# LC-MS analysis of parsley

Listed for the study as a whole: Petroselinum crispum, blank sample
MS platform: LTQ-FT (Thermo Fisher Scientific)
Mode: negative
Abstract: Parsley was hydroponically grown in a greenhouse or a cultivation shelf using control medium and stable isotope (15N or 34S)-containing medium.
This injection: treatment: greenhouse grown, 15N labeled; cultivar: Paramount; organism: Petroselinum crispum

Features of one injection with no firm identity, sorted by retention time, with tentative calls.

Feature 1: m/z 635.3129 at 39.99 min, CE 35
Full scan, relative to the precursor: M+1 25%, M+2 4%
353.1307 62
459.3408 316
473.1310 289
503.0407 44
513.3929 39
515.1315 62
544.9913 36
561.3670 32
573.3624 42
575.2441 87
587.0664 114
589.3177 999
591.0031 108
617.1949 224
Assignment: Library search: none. Candidate ion formulas, none certain: C37H45F2N2O3S-, score 0.11.

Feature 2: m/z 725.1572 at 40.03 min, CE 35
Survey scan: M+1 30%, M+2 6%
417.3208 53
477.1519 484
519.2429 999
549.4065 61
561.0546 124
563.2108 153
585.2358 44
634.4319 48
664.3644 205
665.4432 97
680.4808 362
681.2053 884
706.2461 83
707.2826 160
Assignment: Best ion formula, uncertain: C31H33O20-. This scan alone may not settle the call. Some main peaks are unassigned, so the spectrum may be mixed.

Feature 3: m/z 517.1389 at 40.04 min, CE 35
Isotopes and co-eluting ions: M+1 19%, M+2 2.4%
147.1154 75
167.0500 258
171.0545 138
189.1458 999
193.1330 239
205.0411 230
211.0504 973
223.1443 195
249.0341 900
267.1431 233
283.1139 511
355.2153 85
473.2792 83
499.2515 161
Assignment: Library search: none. No formula scored well.

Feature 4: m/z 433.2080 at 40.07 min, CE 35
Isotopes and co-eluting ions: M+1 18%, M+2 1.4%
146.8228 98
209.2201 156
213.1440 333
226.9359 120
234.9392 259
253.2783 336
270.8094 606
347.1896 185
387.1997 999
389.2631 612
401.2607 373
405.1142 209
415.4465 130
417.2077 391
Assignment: Best ion formula, uncertain: C20H33O10-. This scan alone may not settle the call. Some main peaks are unassigned, so the spectrum may be mixed.

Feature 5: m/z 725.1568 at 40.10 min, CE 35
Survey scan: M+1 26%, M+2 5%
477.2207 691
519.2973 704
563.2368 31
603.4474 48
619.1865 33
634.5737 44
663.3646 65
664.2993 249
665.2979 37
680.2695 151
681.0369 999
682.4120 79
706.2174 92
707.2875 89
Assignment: Best ion formula, uncertain: C31H33O20-. This scan alone may not settle the call. Some main peaks are unassigned, so the spectrum may be mixed.

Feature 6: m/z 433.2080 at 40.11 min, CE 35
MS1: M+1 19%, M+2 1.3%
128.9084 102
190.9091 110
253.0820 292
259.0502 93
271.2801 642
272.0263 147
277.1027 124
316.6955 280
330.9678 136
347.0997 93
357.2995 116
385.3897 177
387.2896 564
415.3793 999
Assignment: Best ion formula, uncertain: C20H33O10-. This scan alone may not settle the call. Some main peaks are unassigned, so the spectrum may be mixed.

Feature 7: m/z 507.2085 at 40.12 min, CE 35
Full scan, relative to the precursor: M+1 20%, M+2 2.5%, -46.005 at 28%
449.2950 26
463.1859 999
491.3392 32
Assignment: Best ion formula, uncertain: C22H35O13-. This ion alone may not settle the call.

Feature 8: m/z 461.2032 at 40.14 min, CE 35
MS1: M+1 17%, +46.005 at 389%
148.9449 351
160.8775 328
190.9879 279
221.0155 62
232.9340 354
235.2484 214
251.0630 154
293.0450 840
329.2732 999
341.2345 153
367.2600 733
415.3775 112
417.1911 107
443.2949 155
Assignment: Best ion formula, uncertain: C21H33O11-. This scan alone may not settle the call. Some main peaks are unassigned, so the spectrum may be mixed.

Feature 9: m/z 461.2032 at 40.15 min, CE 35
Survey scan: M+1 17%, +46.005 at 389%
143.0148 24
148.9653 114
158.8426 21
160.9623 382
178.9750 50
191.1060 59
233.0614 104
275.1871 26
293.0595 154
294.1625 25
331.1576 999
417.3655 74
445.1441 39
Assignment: Best ion formula, uncertain: C21H33O11-. This scan alone may not settle the call.

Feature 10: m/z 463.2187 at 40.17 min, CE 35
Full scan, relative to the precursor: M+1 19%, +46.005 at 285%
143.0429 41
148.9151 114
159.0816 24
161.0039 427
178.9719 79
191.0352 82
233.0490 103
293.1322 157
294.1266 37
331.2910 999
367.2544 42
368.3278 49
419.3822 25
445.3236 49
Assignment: Best ion formula, uncertain: C21H35O11-. This scan alone may not settle the call. Some main peaks are unassigned, so the spectrum may be mixed.

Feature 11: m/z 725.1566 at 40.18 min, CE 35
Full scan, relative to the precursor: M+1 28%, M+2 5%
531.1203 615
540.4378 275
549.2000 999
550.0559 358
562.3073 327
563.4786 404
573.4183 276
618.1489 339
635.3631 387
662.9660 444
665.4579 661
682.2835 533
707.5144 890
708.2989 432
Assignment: Best ion formula, uncertain: C31H33O20-. This scan alone may not settle the call. Some main peaks are unassigned, so the spectrum may be mixed.

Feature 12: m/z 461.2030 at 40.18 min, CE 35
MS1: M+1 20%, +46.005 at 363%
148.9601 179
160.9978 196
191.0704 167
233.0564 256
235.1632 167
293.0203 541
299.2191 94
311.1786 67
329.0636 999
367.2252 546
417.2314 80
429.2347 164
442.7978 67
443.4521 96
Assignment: Best ion formula, uncertain: C21H33O11-. This scan alone may not settle the call. Some main peaks are unassigned, so the spectrum may be mixed.

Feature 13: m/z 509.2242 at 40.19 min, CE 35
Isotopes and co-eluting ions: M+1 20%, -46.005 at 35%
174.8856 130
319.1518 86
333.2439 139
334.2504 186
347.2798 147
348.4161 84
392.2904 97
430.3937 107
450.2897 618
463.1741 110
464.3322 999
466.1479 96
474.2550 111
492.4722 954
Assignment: Best ion formula, uncertain: C22H37O13-. This ion alone may not settle the call. Some main peaks are unassigned, so the spectrum may be mixed.

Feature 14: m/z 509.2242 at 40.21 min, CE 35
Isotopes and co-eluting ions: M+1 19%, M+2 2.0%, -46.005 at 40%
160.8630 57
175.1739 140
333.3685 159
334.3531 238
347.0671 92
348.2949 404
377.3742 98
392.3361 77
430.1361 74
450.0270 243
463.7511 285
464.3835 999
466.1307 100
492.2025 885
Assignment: Best ion formula, uncertain: C22H37O13-. This ion alone may not settle the call. Some main peaks are unassigned, so the spectrum may be mixed.

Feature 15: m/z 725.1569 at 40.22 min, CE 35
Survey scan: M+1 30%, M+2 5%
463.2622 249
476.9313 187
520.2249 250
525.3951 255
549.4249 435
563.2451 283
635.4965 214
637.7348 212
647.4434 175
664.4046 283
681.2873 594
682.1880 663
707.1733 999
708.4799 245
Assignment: Best ion formula, uncertain: C31H33O20-. This scan alone may not settle the call. Some main peaks are unassigned, so the spectrum may be mixed.

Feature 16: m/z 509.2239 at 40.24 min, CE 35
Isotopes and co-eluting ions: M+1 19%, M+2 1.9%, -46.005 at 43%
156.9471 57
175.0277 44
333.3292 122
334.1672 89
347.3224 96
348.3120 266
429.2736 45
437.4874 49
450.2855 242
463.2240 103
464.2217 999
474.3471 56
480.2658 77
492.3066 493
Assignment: Best ion formula, uncertain: C22H37O13-. Some main peaks are unassigned, so the spectrum may be mixed.

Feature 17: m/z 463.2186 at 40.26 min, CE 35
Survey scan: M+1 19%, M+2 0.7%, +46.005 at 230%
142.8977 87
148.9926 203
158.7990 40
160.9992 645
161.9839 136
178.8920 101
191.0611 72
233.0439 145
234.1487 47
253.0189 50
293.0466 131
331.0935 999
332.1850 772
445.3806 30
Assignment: Best ion formula, uncertain: C21H35O11-. This scan alone may not settle the call. Some main peaks are unassigned, so the spectrum may be mixed.

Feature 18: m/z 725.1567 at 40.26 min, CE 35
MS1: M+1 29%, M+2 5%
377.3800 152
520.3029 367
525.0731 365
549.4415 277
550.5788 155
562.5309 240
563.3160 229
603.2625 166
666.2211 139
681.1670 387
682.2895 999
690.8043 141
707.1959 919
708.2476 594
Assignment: Best ion formula, uncertain: C31H33O20-. Some main peaks are unassigned, so the spectrum may be mixed.

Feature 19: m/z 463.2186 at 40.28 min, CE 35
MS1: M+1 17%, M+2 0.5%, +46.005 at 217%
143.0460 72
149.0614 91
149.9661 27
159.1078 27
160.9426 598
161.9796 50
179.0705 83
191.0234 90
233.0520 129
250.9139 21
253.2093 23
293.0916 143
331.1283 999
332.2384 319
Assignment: Best ion formula, uncertain: C21H35O11-. This scan alone may not settle the call. Some main peaks are unassigned, so the spectrum may be mixed.

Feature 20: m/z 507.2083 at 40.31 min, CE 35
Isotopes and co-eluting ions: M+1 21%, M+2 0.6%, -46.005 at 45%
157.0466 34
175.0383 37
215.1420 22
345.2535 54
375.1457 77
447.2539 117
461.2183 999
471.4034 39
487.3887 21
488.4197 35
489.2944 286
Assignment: Best ion formula, uncertain: C22H35O13-. This ion alone may not settle the call. Some main peaks are unassigned, so the spectrum may be mixed.

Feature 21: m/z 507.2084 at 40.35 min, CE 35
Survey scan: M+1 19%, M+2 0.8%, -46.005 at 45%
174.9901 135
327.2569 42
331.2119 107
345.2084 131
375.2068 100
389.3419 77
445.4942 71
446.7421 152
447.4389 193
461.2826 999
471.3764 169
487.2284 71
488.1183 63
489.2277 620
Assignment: Best ion formula, uncertain: C22H35O13-. This ion alone may not settle the call. Some main peaks are unassigned, so the spectrum may be mixed.

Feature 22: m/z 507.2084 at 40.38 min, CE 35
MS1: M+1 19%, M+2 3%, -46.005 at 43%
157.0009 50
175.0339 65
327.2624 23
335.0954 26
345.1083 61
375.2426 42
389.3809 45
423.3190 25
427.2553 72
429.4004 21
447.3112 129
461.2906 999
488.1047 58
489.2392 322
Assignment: Best ion formula, uncertain: C22H35O13-. This ion alone may not settle the call. Some main peaks are unassigned, so the spectrum may be mixed.

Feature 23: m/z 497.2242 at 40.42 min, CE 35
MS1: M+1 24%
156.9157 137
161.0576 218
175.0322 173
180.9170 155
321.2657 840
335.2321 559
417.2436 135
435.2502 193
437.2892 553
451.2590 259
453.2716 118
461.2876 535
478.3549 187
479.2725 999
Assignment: Best ion formula, uncertain: C21H37O13-. This scan alone may not settle the call. Some main peaks are unassigned, so the spectrum may be mixed.

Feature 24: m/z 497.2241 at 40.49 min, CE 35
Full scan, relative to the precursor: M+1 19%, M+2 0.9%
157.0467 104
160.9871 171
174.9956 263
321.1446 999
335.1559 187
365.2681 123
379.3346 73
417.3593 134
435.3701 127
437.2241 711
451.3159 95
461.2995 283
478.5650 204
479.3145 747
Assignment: Best ion formula, uncertain: C21H37O13-. This scan alone may not settle the call. Some main peaks are unassigned, so the spectrum may be mixed.

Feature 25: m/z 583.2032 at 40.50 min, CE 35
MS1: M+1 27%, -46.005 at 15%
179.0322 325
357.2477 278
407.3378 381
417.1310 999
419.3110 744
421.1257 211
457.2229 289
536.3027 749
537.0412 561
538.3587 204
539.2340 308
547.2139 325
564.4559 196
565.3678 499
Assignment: Best ion formula, uncertain: C27H35O14-. Some main peaks are unassigned, so the spectrum may be mixed.

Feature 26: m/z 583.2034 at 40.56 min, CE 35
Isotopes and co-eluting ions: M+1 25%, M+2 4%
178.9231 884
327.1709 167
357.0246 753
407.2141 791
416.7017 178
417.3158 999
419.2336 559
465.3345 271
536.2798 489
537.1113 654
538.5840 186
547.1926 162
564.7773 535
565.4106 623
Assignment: Best ion formula, uncertain: C27H35O14-. This scan alone may not settle the call. Some main peaks are unassigned, so the spectrum may be mixed.

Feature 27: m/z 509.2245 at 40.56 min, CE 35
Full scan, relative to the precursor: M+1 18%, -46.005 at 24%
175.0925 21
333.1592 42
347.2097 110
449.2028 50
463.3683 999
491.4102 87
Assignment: Best ion formula, uncertain: C22H37O13-. This scan alone may not settle the call. Some main peaks are unassigned, so the spectrum may be mixed.

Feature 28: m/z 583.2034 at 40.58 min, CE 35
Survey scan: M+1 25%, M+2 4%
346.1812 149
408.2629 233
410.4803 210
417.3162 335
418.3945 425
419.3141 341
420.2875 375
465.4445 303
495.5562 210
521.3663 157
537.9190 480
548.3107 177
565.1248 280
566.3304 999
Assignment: Best ion formula, uncertain: C27H35O14-. This scan alone may not settle the call. Some main peaks are unassigned, so the spectrum may be mixed.

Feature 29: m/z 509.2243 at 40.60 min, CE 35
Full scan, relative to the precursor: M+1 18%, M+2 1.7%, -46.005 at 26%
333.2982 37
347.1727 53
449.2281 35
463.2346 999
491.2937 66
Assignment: Best ion formula, uncertain: C22H37O13-. This scan alone may not settle the call. Some main peaks are unassigned, so the spectrum may be mixed.
